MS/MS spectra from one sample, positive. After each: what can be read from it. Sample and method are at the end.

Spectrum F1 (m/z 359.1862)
149.059 100 C9H9O2+
163.075 66 C10H11O2+ (C11H16O3 lost)
105.032 36 C7H5O+
150.063 12
143.109 6
164.076 6
-> Tentative composition C21H27O5+. This scan alone may not settle the call. Confidence 0.83. Observed at 325 s.

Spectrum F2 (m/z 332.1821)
149.060 100 C9H9O2+ (C10H17NO2 lost)
105.034 18 C7H5O+
150.064 14
153.125 5 C10H17O+ (C9H9NO3 lost)
-> Tentative composition C19H26NO4+. Class: Benzene and substituted derivatives. This scan alone may not settle the call. Confidence 0.74. Observed at 374 s.

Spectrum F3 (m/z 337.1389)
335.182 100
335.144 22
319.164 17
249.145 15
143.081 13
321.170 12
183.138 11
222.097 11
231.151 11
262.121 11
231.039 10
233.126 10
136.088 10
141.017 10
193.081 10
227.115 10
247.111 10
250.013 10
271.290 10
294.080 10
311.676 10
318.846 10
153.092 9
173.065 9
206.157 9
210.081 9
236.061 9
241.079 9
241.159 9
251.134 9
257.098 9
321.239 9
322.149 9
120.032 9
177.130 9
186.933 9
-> Tentative composition C19H22NaO4+. This ion alone may not settle the call. Observed at 209 s.

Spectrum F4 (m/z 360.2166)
163.076 100 C10H11O2+ (C11H19NO2 lost)
105.033 29 C7H5O+
164.077 18
183.069 9
230.112 8
213.109 5 C11H17O4+ (C10H13N lost)
107.088 5
121.065 5 C8H9O+
149.056 5
277.171 5
305.109 5
325.234 5
106.052 5
195.074 5
267.053 5
115.008 5
211.108 5
310.067 5
106.037 5
165.078 5
167.040 5
196.184 5
286.227 5
287.173 5
289.181 5
314.015 5
325.202 5
113.057 4 C6H9O2+
199.121 4
217.083 4 C13H13O3+ (C8H17NO lost)
258.059 4
280.144 4
123.039 4
125.090 4
127.077 4
143.109 4
-> Tentative composition C21H30NO4+. Confidence 0.58. Observed at 236 s.

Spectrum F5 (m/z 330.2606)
149.059 100 C9H9O2+ (C9H27NO2 lost)
209.118 39
105.034 34 C7H5O+
295.191 23
150.065 14
275.202 13
328.132 11
122.091 10
153.103 10
149.093 9
186.116 9
219.185 9
274.127 9
277.178 9
133.104 9
106.039 8
297.174 8
125.059 8 C7H9O2+
125.097 8 C8H13O+
153.086 8
155.105 8 C9H15O2+ (C9H21NO2 lost)
156.119 8
166.979 8
179.051 8
310.172 8
311.227 8
123.083 8
257.197 8
269.120 8
105.073 7
151.078 7
179.107 7 C11H15O2+ (C7H21NO2 lost)
187.107 7
193.116 7
195.103 7
208.866 7
-> Tentative composition C18H36NO4+. This scan alone may not settle the call. Confidence 0.74. Observed at 224 s.

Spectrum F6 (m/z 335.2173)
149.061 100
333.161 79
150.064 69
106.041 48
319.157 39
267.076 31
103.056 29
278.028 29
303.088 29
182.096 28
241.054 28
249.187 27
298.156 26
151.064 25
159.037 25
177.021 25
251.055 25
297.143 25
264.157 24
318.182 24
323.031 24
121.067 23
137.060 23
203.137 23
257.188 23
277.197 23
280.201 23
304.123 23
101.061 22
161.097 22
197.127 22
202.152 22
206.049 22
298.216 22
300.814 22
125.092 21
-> Tentative composition C18H32NaO4+. This ion alone may not settle the call. Observed at 226 s.

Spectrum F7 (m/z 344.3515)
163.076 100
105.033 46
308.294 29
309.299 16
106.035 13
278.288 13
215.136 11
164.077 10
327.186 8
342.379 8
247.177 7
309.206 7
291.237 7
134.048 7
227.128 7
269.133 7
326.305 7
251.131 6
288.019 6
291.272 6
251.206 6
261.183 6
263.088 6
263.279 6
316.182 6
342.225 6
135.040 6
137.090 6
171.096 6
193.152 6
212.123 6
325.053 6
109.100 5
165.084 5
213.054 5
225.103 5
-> Tentative composition C21H46NO2+. This scan alone may not settle the call. Observed at 314 s.

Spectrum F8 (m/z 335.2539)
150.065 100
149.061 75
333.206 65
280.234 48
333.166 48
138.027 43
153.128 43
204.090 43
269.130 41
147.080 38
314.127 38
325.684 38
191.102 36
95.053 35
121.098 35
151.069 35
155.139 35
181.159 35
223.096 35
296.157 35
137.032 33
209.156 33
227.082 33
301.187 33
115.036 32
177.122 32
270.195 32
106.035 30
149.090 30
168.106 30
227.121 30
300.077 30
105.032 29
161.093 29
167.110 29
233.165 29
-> Tentative composition C19H36NaO3+. This ion alone may not settle the call. Observed at 289 s.

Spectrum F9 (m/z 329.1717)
149.060 100 C9H9O2+ (C11H16O2 lost)
163.074 32 C10H11O2+ (C10H14O2 lost)
119.048 25 C8H7O+
105.034 18 C7H5O+
310.167 11
245.084 9
105.055 9 C4H9O3+
187.115 8
105.073 8
158.058 8
279.243 8
291.199 8
137.029 7
139.073 7 C8H11O2+ (C12H14O2 lost)
272.221 7
117.064 7
157.094 7
177.119 7
223.046 7
272.136 7
120.052 7
147.077 7
149.022 7 C8H5O3+ (C12H20O lost)
197.048 7
209.111 7
265.023 7
275.204 7
92.062 6
327.259 6
125.103 6
147.116 6 C11H15+ (C9H10O4 lost)
213.042 6
239.184 6
302.198 6
293.212 5
-> Tentative composition C20H25O4+. Confidence 0.58. Observed at 343 s.

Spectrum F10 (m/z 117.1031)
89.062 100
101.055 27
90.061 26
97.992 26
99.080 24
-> Tentative composition C5H13N2O+. Observed at 202 s.

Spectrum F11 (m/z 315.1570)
149.059 100 C9H9O2+ (C10H14O2 lost)
105.033 31 C7H5O+
150.063 11
104.994 6
107.047 6 C7H7O+
173.133 6 C13H17+ (C6H6O4 lost)
106.037 6
273.127 6
155.095 6
279.223 6
168.085 6
128.987 5
141.090 5 C8H13O2+ (C11H10O2 lost)
171.104 5
294.138 5
297.253 5
297.153 5
192.010 5
236.095 5
247.124 5
294.043 5
247.083 5
141.022 4
183.029 4
221.121 4
252.188 4
272.152 4
279.191 4
227.052 4
260.219 4
283.172 4
-> [M+H]+ of C19H22O4; probably Platyphyllonol, O=C(CCc1ccc(O)cc1)CC(O)CCc1ccc(O)cc1 or a near isomer. This scan alone may not settle the call. Confidence 0.74. Observed at 257 s.
Possible structures for C19H22O4 [M+H]+ (probability): Platyphyllonol, O=C(CCc1ccc(O)cc1)CC(O)CCc1ccc(O)cc1, p=0.30 | something else, p=0.70

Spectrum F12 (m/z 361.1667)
163.076 100 C10H11O2+ (C10H14O4 lost)
105.033 26 C7H5O+
329.104 16
164.079 13
333.140 11
106.035 10
275.125 9 C16H19O4+ (C4H6O2 lost)
308.196 8
359.154 8
304.078 8
119.093 7
153.052 7 C8H9O3+
343.213 6
122.038 6
311.118 6
325.211 6
265.095 6
266.112 6
151.117 6
277.187 6
301.114 6
165.091 5 C10H13O2+ (C10H12O4 lost)
179.077 5
197.118 5 C11H17O3+ (C9H8O3 lost)
211.027 5
238.155 5
214.970 5
240.092 5
328.172 5
101.059 5 C5H9O2+
119.050 5 C8H7O+
133.095 5
199.091 5
241.119 5 C16H17O2+ (C4H8O4 lost)
262.962 5
312.087 5
-> Tentative composition C20H25O6+. This scan alone may not settle the call. Confidence 0.80. Observed at 224 s.

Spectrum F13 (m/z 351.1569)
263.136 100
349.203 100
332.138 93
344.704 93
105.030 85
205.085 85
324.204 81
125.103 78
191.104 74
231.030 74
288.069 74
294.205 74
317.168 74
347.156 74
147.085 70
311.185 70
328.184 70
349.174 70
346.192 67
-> Tentative composition C20H24NaO4+. This ion alone may not settle the call. Observed at 343 s.

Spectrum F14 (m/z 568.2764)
149.060 100 C9H9O2+
105.033 43 C7H5O+
341.102 34 C12H21O11+
193.085 26 C11H13O3+
342.107 14
150.063 13
106.036 12
311.220 12 C18H31O4+
194.089 10
565.351 8
148.840 8
209.111 8
237.181 8
327.239 8
109.101 7 C8H13+
98.975 7
107.086 7 C8H11+
199.180 7
286.028 7
377.277 7
227.181 6 C17H23+
253.019 6 C7H9O10+
283.177 6
340.256 6
211.145 6 C16H19+
219.106 6
259.101 6 C8H19O9+
261.107 6
304.044 6 C14H10NO7+
313.194 6
326.280 6
355.155 6 C14H27O10+
473.152 6
547.307 6
143.078 6
233.117 6 C14H17O3+
-> Tentative composition C28H42NO11+. Confidence 0.56. Observed at 361 s.

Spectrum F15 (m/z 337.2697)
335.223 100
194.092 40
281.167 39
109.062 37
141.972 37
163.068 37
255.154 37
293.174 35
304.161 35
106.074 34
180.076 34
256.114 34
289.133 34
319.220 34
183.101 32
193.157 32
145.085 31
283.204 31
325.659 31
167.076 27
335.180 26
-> Tentative composition C19H38NaO3+. This ion alone may not settle the call. Observed at 309 s.

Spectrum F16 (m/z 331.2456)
149.061 100 C9H9O2+ (C9H26O3 lost)
105.032 38 C7H5O+
189.113 35 C9H17O4+ (C9H18O lost)
125.095 29 C8H13O+
171.101 27 C9H15O3+ (C9H20O2 lost)
141.089 17 C8H13O2+ (C10H22O3 lost)
313.199 15
279.235 12
190.119 10
196.996 10
277.214 10 C18H29O2+ (3 H2O lost)
313.120 9
295.231 9
279.195 9 C17H27O3+ (CH8O2 lost)
143.108 7 C8H15O2+ (C10H20O3 lost)
217.194 7 C16H25+ (C2H10O5 lost)
125.063 7
127.075 7 C7H11O2+
134.101 7
256.137 6
266.115 6
293.211 6
329.210 6
91.052 6 C7H7+
97.101 6 C7H13+
144.103 6
118.909 6
150.062 6
169.159 6 C11H21O+ (C7H14O4 lost)
177.161 6 C13H21+ (C5H14O5 lost)
201.124 6
236.086 6
309.210 6
92.057 6
147.118 6
172.094 6
-> Tentatively 9-(9-hydroxynonoxy)-9-oxononanoic acid, O=C(O)CCCCCCCC(=O)OCCCCCCCCCO (C18H34O5, [M+H]+). This scan alone may not settle the call. Confidence 0.56. Observed at 280 s.
Possible structures for C18H34O5 [M+H]+ (probability): 9-(9-hydroxynonoxy)-9-oxononanoic acid, O=C(O)CCCCCCCC(=O)OCCCCCCCCCO, p=0.56 | something else, p=0.44

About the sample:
Sample origin: Homo sapiens
Acquired on: maXis
Preparation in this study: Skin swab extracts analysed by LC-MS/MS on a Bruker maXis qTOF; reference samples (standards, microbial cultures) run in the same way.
Material: skin swab
Project: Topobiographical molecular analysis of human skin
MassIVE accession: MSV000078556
